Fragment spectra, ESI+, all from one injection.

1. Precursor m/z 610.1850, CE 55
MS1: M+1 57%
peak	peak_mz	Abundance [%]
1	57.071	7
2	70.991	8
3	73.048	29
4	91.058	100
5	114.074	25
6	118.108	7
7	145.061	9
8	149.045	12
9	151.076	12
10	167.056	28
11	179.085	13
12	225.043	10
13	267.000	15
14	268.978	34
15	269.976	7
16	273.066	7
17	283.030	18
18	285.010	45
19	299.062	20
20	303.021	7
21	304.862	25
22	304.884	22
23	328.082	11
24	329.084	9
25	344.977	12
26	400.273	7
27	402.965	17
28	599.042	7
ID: Low-mass fragments fit 149.045 C5H9O5+, 57.071 C4H9+. Retention 948 s.

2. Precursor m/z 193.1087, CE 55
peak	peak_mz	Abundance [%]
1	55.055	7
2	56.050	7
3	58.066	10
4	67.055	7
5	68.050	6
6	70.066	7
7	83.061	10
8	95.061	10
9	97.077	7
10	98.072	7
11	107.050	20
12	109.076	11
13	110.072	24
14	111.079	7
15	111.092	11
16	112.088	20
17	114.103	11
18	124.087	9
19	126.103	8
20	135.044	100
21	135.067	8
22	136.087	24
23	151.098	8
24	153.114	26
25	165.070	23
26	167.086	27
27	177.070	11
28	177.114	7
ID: Best ion formula, uncertain: C9H13N4O+. This spectrum alone may not be enough to confirm it. The spectrum may be mixed. Retention 950 s.
Peaks: 55.055 = C4H7+ | 56.050 = C3H6N+ | 58.066 = C3H8N+ | 67.055 = C5H7+ | 68.050 = C4H6N+ | 70.066 = C4H8N+ | 83.061 = C4H7N2+ | 95.061 = C5H7N2+ loss of C4H6N2O | 97.077 = C5H9N2+ loss of C4H4N2O | 98.072 = C4H8N3+ loss of C5H5NO | 107.050 = C7H7O+ loss of C2H6N4 | 109.076 = C6H9N2+ loss of C3H4N2O | 110.072 = C5H8N3+ loss of C4H5NO | 111.092 = C6H11N2+ loss of C3H2N2O | 112.088 = C5H10N3+ loss of C4H3NO | 124.087 = C6H10N3+ loss of C3H3NO | 126.103 = C6H12N3+ loss of C3HNO | 135.044 = C6H5N3O+• | 135.067 = C6H7N4+ loss of C3H6O | 136.087 = C7H10N3+ loss of C2H3NO | 151.098 = C7H11N4+ loss of C2H2O

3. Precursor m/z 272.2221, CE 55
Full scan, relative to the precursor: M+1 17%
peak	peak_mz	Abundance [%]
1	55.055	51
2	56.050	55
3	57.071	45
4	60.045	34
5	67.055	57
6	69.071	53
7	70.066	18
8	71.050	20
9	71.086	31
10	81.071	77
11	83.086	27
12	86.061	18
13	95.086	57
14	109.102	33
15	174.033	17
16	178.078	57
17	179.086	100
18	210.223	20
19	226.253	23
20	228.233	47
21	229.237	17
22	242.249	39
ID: Ion formula C15H30NO3+; adduct and structure open. Retention 956 s.
Peaks: 55.055 = C4H7+ | 56.050 = C3H6N+ | 57.071 = C4H9+ | 60.045 = C2H6NO+ | 67.055 = C5H7+ | 69.071 = C5H9+ | 70.066 = C4H8N+ | 71.050 = C4H7O+ | 71.086 = C5H11+ | 81.071 = C6H9+ | 83.086 = C6H11+ | 86.061 = C4H8NO+ | 95.086 = C7H11+ | 109.102 = C8H13+ | 210.223 = C14H28N+ loss of CH2O3 | 228.233 = C14H30NO+ loss of CO2

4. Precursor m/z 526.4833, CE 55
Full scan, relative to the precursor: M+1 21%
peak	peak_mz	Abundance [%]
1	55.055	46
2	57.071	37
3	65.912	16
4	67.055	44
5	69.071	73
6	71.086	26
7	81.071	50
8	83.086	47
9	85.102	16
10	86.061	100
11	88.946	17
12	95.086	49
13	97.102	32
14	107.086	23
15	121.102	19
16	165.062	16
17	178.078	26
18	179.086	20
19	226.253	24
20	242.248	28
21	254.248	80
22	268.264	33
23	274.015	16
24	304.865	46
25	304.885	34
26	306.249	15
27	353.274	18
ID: Best ion formula, uncertain: C32H64NO4+. Retention 957 s.
Peaks: 55.055 = C4H7+ | 57.071 = C4H9+ | 67.055 = C5H7+ | 69.071 = C5H9+ | 71.086 = C5H11+ | 81.071 = C6H9+ | 83.086 = C6H11+ | 85.102 = C6H13+ | 95.086 = C7H11+ | 97.102 = C7H13+ | 107.086 = C8H11+ | 121.102 = C9H13+ | 254.248 = C16H32NO+ | 268.264 = C17H34NO+

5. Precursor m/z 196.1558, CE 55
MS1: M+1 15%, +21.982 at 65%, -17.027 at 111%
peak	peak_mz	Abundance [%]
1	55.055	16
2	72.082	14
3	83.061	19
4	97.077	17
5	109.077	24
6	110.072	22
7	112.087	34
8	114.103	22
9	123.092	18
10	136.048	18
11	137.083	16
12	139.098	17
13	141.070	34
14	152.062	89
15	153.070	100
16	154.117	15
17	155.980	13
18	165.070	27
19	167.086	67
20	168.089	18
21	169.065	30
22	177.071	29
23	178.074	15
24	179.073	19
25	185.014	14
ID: Ion formula C9H18N5+; adduct and structure open. This ion alone may not settle the call. Much of the strong signal is not assigned to this ion. Retention 960 s.

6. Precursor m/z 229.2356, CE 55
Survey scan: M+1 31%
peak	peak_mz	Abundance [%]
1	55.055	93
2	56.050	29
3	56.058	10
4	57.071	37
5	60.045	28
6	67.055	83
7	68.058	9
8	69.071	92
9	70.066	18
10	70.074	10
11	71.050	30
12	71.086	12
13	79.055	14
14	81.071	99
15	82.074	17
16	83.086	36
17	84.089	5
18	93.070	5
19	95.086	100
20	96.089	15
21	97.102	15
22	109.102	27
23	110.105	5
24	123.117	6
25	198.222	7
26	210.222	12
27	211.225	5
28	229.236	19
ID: C14H30NO+; most likely C14H29NO as [M+H]+. No structure assigned. What was isolated is the M+1 isotope of that ion. Retention 962 s.

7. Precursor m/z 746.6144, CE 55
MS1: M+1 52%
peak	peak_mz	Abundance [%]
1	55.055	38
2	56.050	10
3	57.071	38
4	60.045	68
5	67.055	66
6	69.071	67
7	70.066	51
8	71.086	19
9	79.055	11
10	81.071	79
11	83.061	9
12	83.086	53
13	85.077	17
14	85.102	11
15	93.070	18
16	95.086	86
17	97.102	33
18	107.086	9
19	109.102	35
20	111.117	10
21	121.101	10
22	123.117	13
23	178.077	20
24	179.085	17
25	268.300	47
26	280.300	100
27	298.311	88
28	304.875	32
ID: Best ion formula, uncertain: C42H84NO9+. Retention 965 s.
Peaks: 55.055 = C4H7+ | 56.050 = C3H6N+ | 57.071 = C4H9+ | 60.045 = C2H6NO+ | 67.055 = C5H7+ | 69.071 = C5H9+ | 70.066 = C4H8N+ | 71.086 = C5H11+ | 79.055 = C6H7+ | 81.071 = C6H9+ | 83.086 = C6H11+ | 85.102 = C6H13+ | 93.070 = C7H9+ | 95.086 = C7H11+ | 97.102 = C7H13+ | 107.086 = C8H11+ | 109.102 = C8H13+ | 111.117 = C8H15+ | 121.101 = C9H13+ | 123.117 = C9H15+ | 179.085 = C14H11+

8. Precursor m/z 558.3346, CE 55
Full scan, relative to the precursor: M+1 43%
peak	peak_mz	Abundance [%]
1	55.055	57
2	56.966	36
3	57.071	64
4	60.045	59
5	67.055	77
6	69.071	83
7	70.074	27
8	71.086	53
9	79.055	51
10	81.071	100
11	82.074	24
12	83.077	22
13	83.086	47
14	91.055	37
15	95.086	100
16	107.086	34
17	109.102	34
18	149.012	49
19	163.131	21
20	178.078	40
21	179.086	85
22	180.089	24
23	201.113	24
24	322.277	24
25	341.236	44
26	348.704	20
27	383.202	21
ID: Low-mass fragments fit 109.102 C8H13+, 107.086 C8H11+, 95.086 C7H11+, 91.055 C7H7+, 83.086 C6H11+, 81.071 C6H9+, 79.055 C6H7+, 71.086 C5H11+, 69.071 C5H9+, 67.055 C5H7+, 60.045 C2H6NO+, 57.071 C4H9+. Possible markers: 91.055 (benzyl or tropylium). Retention 966 s.

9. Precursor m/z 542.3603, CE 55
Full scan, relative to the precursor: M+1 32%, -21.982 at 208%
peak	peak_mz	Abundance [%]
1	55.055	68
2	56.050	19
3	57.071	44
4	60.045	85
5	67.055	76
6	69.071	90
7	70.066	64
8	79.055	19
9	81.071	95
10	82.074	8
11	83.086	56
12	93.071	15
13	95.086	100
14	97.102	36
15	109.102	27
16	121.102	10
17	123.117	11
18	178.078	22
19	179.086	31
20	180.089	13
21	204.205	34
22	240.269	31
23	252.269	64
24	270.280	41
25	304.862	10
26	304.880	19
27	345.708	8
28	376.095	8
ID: Low-mass fragments fit 123.117 C9H15+, 121.102 C9H13+, 109.102 C8H13+, 97.102 C7H13+, 95.086 C7H11+, 93.071 C7H9+, 83.086 C6H11+, 81.071 C6H9+, 79.055 C6H7+, 70.066 C4H8N+, 69.071 C5H9+, 67.055 C5H7+, 60.045 C2H6NO+. Possible markers: 70.066 (proline immonium). Retention 969 s.

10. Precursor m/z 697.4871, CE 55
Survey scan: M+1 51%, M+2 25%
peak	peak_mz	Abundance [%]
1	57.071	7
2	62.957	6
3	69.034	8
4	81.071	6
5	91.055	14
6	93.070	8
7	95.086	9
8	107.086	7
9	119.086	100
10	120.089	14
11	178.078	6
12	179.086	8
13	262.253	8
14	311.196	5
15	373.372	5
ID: Low-mass fragments fit 119.086 C9H11+, 107.086 C8H11+, 95.086 C7H11+, 93.070 C7H9+, 91.055 C7H7+, 81.071 C6H9+, 69.034 C4H5O+. Retention 985 s.

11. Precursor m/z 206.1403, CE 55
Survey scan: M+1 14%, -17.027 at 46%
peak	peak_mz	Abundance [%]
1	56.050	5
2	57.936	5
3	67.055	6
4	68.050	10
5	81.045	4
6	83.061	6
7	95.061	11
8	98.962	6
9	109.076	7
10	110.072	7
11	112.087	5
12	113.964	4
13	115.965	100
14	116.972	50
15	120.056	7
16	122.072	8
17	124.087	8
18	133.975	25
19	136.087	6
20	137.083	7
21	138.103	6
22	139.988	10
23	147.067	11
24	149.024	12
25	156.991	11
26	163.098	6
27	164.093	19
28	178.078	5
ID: Best ion formula, uncertain: C10H16N5+. This spectrum alone may not be enough to confirm it. Much of the strong signal is not assigned to this ion. Retention 990 s.

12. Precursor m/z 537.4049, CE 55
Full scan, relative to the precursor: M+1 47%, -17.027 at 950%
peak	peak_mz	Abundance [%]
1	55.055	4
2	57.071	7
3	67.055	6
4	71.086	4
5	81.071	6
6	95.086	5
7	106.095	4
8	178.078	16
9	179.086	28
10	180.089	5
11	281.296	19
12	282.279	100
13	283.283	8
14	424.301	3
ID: Low-mass fragments fit 95.086 C7H11+, 81.071 C6H9+. Retention 990 s.

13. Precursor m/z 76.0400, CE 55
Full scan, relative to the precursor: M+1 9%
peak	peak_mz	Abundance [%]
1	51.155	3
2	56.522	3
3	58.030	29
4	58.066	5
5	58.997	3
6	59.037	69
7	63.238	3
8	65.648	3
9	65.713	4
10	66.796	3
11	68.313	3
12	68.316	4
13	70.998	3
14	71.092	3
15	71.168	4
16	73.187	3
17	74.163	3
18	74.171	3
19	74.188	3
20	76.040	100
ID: Best ion formula, uncertain: C2H6NO2+. Retention 992 s.
Peaks: 58.030 = C2H4NO+ loss of H2O | 76.040 = precursor
Ranked candidates for C2H5NO2 [M+H]+: N,N-dihydroxyethenamine, C=CN(O)O: 0.11 | Glycine, NCC(=O)O: 0.08 | Nitroethane, CC[N+](=O)[O-]: 0.06 | 2-hydroxyacetamide, NC(=O)CO: 0.05 | Acetohydroxamic acid, CC(=O)NO: 0.04 | something else: 0.66

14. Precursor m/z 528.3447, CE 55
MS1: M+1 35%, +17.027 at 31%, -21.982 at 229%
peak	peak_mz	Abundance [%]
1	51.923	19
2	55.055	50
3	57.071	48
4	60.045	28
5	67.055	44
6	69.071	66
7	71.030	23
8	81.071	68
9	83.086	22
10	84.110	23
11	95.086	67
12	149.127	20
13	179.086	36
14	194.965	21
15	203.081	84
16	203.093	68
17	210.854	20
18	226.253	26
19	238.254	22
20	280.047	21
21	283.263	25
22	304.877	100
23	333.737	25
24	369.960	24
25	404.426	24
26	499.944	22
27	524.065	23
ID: Best ion formula, uncertain: C33H47NNaO3+. This ion alone may not settle the call. Retention 992 s.
Peaks: 55.055 = C4H7+ | 57.071 = C4H9+ | 60.045 = C2H6NO+ | 67.055 = C5H7+ | 69.071 = C5H9+ | 81.071 = C6H9+ | 83.086 = C6H11+ | 95.086 = C7H11+ | 179.086 = C14H11+ | 203.093 = C10H14NNaO2+• | 238.254 = C16H32N+

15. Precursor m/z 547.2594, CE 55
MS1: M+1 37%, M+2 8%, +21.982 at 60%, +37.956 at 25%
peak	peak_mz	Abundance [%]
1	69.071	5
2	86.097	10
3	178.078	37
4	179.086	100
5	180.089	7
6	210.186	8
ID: Best ion formula, uncertain: C35H35N2O4+. Retention 993 s.
Peaks: 69.071 = C5H9+ | 86.097 = C5H12N+ | 178.078 = C14H10+• | 179.086 = C14H11+ | 210.186 = C13H24NO+

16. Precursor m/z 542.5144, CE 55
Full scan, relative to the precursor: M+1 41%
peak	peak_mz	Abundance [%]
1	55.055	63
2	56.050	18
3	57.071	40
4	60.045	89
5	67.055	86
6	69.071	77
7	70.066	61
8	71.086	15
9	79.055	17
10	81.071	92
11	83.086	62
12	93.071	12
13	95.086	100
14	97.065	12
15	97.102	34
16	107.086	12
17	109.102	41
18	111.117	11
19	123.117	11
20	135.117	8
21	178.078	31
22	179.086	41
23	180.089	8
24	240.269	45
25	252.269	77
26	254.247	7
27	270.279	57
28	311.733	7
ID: C33H68NO4+; most likely C33H67NO4 as [M+H]+. No structure assigned. Class: Sphingolipids. Retention 994 s.
Peaks: 55.055 = C4H7+ | 56.050 = C3H6N+ | 57.071 = C4H9+ | 60.045 = C2H6NO+ | 67.055 = C5H7+ | 69.071 = C5H9+ | 70.066 = C4H8N+ | 71.086 = C5H11+ | 79.055 = C6H7+ | 81.071 = C6H9+ | 83.086 = C6H11+ | 93.071 = C7H9+ | 95.086 = C7H11+ | 97.065 = C6H9O+ | 97.102 = C7H13+ | 107.086 = C8H11+ | 109.102 = C8H13+ | 111.117 = C8H15+ | 123.117 = C9H15+ | 135.117 = C10H15+ | 240.269 = C16H34N+

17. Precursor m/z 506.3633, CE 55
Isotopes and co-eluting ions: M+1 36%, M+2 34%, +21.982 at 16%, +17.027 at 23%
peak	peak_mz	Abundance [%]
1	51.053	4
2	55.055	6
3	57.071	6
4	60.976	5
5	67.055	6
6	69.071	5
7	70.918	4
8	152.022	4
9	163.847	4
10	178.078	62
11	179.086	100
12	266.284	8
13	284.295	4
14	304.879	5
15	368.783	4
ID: Best ion formula, uncertain: C33H48NO3+. Retention 994 s.
Peaks: 55.055 = C4H7+ | 57.071 = C4H9+ | 67.055 = C5H7+ | 69.071 = C5H9+ | 178.078 = C14H10+• | 179.086 = C14H11+

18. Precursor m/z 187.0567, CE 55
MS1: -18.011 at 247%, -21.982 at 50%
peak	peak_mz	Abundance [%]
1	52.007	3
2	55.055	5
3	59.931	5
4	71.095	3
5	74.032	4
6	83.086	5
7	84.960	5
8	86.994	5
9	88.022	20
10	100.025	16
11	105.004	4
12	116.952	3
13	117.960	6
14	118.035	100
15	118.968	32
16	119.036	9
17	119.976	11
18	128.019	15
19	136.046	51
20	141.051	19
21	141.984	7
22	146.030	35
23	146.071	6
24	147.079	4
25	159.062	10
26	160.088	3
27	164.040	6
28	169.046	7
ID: Losses from the precursor: CO to 159.062, CH2O2 to 141.051. Retention 995 s.

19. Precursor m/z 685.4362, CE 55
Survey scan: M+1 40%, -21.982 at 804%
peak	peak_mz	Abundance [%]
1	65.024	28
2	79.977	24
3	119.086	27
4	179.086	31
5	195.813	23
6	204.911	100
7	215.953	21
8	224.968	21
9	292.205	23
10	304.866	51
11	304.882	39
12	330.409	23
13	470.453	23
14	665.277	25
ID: Ion formula C42H63NaO4P+; adduct and structure open. This ion alone may not settle the call. Much of the strong signal is not assigned to this ion. Retention 996 s.

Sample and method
Sample origin: Bacteroides fragilis
Mass spectrometer: Thermo Q-Exactive HF
Study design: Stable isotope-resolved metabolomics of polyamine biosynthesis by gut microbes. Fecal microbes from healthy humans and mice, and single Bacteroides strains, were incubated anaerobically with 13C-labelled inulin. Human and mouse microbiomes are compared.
Sample: treatment: 13C-labelled inulin tracer; method: Fmoc-derivatization-LC-HRMS; material: microbial cells; time: 24 h; strain: ATCC 25285
Study: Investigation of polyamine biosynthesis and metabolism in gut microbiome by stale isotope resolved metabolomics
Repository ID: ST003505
